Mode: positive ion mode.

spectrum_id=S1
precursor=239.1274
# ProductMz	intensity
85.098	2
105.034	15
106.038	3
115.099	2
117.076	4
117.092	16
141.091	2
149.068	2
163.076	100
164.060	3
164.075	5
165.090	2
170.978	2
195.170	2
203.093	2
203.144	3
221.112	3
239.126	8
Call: Ion C13H19O4+, likely [M+H]+ of C13H18O4; structure open. This scan alone may not settle the call. It comes off at 312 s.
Assigned peaks: 239.126 C13H19O4+ precursor; 163.076 C10H11O2+ (C3H8O2 lost); 117.092 C6H13O2+ (C7H6O2 lost); 105.034 C7H5O+ (C6H14O3 lost)

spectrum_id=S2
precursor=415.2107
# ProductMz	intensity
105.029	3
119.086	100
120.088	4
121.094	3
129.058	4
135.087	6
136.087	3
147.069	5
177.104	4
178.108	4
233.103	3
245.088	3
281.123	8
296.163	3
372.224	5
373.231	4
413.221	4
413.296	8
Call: Ion formula probably C24H31O6+. It comes off at 312 s.
Assigned peaks: 119.086 C9H11+

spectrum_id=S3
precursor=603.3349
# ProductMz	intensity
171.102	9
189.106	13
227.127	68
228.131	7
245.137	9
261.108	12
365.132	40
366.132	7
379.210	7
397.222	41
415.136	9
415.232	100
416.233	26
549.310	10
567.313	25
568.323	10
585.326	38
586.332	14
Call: Ion formula probably C30H51O12+. It comes off at 313 s.
Assigned peaks: 585.326 C30H49O11+ (H2O lost); 567.313 C30H47O10+ (2 H2O lost); 549.310 C30H45O9+ (3 H2O lost); 415.232 C21H35O8+ (C9H16O4 lost); 397.222 C21H33O7+; 379.210 C21H31O6+; 245.137 C12H21O5+; 227.127 C12H19O4+; 171.102 C9H15O3+

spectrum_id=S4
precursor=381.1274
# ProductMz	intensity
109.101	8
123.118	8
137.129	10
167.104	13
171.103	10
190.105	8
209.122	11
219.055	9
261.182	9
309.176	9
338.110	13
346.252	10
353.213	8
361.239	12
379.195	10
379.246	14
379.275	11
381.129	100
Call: Ion formula probably C20H22NaO6+. This ion alone may not settle the call. It comes off at 314 s.

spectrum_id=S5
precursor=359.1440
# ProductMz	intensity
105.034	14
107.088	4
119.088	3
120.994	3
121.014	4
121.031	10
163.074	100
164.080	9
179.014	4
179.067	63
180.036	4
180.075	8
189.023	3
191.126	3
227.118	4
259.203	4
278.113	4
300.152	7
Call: Ion C20H23O6+, likely [M+H]+ of C20H22O6; structure open. This scan alone may not settle the call. It comes off at 315 s.
Assigned peaks: 163.074 C10H11O2+ (C10H12O4 lost); 121.014 C3H5O5+; 105.034 C7H5O+

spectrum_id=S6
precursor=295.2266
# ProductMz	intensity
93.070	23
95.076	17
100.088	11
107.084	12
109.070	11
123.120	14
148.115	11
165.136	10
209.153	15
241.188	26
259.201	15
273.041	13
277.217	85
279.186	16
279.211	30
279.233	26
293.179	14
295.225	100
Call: Ion formula C18H31O3+; adduct and structure open. It comes off at 316 s.

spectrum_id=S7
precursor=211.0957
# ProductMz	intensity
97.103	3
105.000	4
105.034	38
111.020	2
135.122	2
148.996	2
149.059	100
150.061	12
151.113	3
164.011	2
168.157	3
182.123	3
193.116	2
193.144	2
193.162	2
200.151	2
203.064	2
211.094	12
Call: [M+H]+ of C11H14O4, probably 2-(2-Hydroxyethoxy)ethyl benzoate, O=C(OCCOCCO)c1ccccc1. This scan alone may not settle the call. It comes off at 330 s.
Candidates for C11H14O4 [M+H]+, with the chance of each: 0.77 2-(2-Hydroxyethoxy)ethyl benzoate, O=C(OCCOCCO)c1ccccc1; 0.23 not listed
Assigned peaks: 211.094 C11H15O4+ precursor; 149.059 C9H9O2+ (piece *CCOC(=O)c1ccccc1); 105.034 C7H5O+ benzoyl

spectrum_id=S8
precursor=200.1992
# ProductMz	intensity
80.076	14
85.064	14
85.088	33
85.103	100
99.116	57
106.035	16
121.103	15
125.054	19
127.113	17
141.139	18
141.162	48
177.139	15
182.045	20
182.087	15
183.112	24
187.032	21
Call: Ion formula C12H26NO+; adduct and structure open. This scan alone may not settle the call. Much of the strong signal is not assigned to this ion. It comes off at 330 s.

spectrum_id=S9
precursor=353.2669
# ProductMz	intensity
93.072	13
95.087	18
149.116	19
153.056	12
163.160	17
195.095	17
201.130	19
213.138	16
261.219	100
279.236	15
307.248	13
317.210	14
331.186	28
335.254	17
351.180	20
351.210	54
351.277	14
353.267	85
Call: Ion formula probably C21H37O4+. It comes off at 331 s.

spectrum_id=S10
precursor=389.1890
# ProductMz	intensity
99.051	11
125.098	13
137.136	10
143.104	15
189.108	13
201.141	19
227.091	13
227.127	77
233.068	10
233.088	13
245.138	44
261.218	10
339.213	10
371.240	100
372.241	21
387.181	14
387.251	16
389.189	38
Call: Ion formula probably C20H30NaO6+. This scan alone may not settle the call. Much of the strong signal is not assigned to this ion. It comes off at 331 s.

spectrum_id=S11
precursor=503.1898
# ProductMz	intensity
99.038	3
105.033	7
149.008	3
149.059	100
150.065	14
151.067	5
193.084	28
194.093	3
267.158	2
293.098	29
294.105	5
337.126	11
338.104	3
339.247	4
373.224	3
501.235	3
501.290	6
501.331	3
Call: Ion formula probably C26H31O10+. This ion alone may not settle the call. It comes off at 334 s.
Assigned peaks: 149.059 C9H9O2+; 105.033 C7H5O+

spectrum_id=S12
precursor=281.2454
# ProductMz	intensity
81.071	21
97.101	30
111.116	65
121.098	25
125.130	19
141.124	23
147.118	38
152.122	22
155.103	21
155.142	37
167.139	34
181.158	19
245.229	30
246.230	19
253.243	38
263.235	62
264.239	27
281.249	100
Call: Ion formula probably C18H33O2+. It comes off at 334 s.

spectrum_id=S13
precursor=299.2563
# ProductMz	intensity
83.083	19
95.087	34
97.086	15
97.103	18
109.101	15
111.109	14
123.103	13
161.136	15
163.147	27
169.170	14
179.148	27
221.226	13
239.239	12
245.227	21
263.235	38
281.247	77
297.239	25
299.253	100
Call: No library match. Tentative formulas, best first: C18H35O3+ 0.90. Under C18H35O3+: main product ions: 281.247 C18H33O2+, 263.235 C18H31O+, 245.227 C18H29+, 239.239 C16H31O+, 221.226 C16H29+, 163.147 C12H19+, 109.101 C8H13+, 97.103 C7H13+, 95.087 C7H11+. Losses from the precursor: H2O to 281.247, 2 H2O to 263.235, 3 H2O to 245.227. It comes off at 335 s.

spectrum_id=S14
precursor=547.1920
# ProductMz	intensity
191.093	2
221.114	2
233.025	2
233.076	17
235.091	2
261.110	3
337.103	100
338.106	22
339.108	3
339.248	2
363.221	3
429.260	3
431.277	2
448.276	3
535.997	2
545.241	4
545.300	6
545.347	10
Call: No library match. Tentative formulas, best first: C26H31N2O11+ 0.10. It comes off at 335 s.

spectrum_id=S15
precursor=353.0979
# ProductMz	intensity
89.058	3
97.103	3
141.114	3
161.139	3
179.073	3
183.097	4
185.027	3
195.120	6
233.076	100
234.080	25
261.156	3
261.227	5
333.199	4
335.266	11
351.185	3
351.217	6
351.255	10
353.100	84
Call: Ion formula probably C18H18NaO6+. This scan alone may not settle the call. Much of the strong signal is not assigned to this ion. It comes off at 336 s.

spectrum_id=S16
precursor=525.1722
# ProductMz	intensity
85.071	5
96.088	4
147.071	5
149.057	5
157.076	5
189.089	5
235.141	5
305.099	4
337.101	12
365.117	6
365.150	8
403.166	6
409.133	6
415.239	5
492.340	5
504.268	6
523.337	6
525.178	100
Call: Ion formula C26H30NaO10+; adduct and structure open. This ion alone may not settle the call. It comes off at 336 s.

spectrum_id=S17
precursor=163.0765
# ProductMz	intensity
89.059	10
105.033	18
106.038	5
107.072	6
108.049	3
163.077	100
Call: Ion formula probably C10H11O2+. This scan alone may not settle the call. It comes off at 337 s.

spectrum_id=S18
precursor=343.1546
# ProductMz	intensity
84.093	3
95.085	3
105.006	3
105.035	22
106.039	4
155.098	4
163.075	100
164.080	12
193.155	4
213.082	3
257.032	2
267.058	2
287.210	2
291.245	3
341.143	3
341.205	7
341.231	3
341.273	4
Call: Tentatively Di(propylene glycol) dibenzoate, CC(COCC(C)OC(=O)c1ccccc1)OC(=O)c1ccccc1 (C20H22O5, [M+H]+). This scan alone may not settle the call. It comes off at 339 s.
Candidates for C20H22O5 [M+H]+, with the chance of each: 0.52 Di(propylene glycol) dibenzoate, CC(COCC(C)OC(=O)c1ccccc1)OC(=O)c1ccccc1; 0.07 2-(2-benzoyloxypropoxy)propyl benzoate, CC(COC(=O)c1ccccc1)OCC(C)OC(=O)c1ccccc1; 0.06 3-(3-benzoyloxypropoxy)propyl benzoate, O=C(OCCCOCCCOC(=O)c1ccccc1)c1ccccc1; 0.35 not listed
Assigned peaks: 163.075 C10H11O2+ (C10H12O3 lost); 105.035 C7H5O+

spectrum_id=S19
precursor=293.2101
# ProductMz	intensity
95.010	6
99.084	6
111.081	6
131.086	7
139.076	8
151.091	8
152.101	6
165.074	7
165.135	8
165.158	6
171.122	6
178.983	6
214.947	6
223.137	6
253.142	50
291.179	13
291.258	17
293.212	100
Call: Ion formula probably C18H29O3+. This scan alone may not settle the call. It comes off at 339 s.

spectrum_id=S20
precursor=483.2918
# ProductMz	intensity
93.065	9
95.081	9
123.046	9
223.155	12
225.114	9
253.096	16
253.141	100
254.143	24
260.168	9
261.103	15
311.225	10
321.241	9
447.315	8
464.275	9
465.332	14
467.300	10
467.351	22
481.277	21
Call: Ion formula probably C24H44NaO8+. This scan alone may not settle the call. It comes off at 341 s.

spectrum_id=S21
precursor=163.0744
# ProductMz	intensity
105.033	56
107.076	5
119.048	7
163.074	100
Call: Ion C10H11O2+, likely [M+H]+ of C10H10O2; structure open. It comes off at 342 s.
Candidates for C10H10O2 [M+H]+, with the chance of each: 0.25 Benzoylacetone, CC(=O)CC(=O)c1ccccc1; 0.08 Allyl benzoate, C=CCOC(=O)c1ccccc1; 0.07 1-(7-methoxycyclohepta-1,3,4,6-tetraen-1-yl)ethanone, COC1=CC=C=CC=C1C(C)=O; 0.60 not listed
Assigned peaks: 163.074 C10H11O2+ precursor; 119.048 C8H7O+ (C2H4O lost); 105.033 C7H5O+ (C3H6O lost)

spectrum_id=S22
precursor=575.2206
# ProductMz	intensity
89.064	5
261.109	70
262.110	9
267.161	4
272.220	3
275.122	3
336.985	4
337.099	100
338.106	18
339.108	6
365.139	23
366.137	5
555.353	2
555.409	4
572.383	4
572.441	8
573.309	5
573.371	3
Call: Ion formula probably C31H36NaO9+. Much of the strong signal is not assigned to this ion. It comes off at 342 s.

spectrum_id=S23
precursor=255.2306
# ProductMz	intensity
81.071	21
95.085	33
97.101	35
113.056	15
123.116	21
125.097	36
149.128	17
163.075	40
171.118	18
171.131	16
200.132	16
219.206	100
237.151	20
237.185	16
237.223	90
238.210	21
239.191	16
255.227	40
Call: Ion formula C16H31O2+; adduct and structure open. It comes off at 343 s.

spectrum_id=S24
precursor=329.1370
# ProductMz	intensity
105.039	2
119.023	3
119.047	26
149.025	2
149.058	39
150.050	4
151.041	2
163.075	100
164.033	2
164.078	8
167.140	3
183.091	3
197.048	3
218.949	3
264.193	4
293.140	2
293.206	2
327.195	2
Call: Tentatively 2-(2-benzoyloxyethoxy)ethyl 4-methylbenzoate, Cc1ccc(C(=O)OCCOCCOC(=O)c2ccccc2)cc1 (C19H20O5, [M+H]+). It comes off at 345 s.
Candidates for C19H20O5 [M+H]+, with the chance of each: 0.58 2-(2-benzoyloxyethoxy)ethyl 4-methylbenzoate, Cc1ccc(C(=O)OCCOCCOC(=O)c2ccccc2)cc1; 0.42 not listed
Assigned peaks: 163.075 C10H11O2+ (C9H10O3 lost); 149.058 C9H9O2+ (C10H12O3 lost); 119.047 C8H7O+

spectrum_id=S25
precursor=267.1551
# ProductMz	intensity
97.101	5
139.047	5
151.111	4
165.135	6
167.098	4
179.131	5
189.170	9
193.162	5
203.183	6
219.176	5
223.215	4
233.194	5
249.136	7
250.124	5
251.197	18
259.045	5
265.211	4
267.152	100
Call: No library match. No formula scored well. By mass alone: 97.101 C7H13+. It comes off at 345 s.

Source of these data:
Source: Homo sapiens
Acquired on: maXis
Material: skin swab
Treatment: decomposition of donor body outdoors
Extract: 80% methanol
Method: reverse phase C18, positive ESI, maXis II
Clinical group: deceased
Dataset: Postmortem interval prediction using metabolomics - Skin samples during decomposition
